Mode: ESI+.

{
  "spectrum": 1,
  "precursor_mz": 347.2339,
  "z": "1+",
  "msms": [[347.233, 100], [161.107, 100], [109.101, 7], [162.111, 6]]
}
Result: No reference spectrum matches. Formula candidates: C20H31N2O3+, score 0.09. Small ions: 161.107 C10H13N2+, 109.101 C8H13+. It comes off at 268 s.

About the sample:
Organism: Alternaria
MS platform: Q Exactive
Sample metadata: extract: ethyl acetate; time: 3 weeks; method: C18 reverse phase, positive ESI, Q Exactive; material: fungal culture extract
Dataset: Chemical and Genetic Fungal Diversity
